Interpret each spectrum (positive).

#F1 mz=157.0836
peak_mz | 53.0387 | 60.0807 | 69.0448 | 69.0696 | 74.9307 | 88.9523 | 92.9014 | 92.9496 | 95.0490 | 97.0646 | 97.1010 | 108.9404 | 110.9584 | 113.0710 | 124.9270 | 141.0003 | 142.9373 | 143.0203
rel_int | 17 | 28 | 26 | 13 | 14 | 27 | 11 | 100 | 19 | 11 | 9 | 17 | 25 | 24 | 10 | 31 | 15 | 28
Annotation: Tentative composition C6H14NaO3+. This spectrum alone may not be enough to confirm it. Observed at 10.5 min.

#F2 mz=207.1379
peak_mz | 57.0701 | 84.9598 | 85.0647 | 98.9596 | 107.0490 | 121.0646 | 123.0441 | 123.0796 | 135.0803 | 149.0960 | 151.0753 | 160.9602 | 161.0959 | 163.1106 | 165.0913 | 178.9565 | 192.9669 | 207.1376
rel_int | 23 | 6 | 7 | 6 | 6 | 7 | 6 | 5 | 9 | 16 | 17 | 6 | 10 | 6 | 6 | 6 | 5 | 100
annotation | C4H9+ | - | C5H9O+ | - | C7H7O+ | C8H9O+ | C7H7O2+ | C8H11O+ | C9H11O+ | C10H13O+ | C9H11O2+ | - | C11H13O+ | C11H15O+ | C10H13O2+ | - | - | C13H19O2+ (precursor)
Annotation: Likely formula C13H18O2 ([M+H]+, ion C13H19O2+). Observed at 10.5 min.

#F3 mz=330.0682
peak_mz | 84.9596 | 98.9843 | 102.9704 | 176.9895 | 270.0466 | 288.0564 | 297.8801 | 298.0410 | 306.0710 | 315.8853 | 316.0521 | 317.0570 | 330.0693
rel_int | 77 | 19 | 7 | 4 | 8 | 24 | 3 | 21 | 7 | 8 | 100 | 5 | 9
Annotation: Losses from the precursor: CH4O to 298.0410, C2H2O to 288.0564. Observed at 10.5 min.

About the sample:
Organism or sample type: Mus musculus
Instrument: Q Exactive HF
Material: pancreatic islets
Study: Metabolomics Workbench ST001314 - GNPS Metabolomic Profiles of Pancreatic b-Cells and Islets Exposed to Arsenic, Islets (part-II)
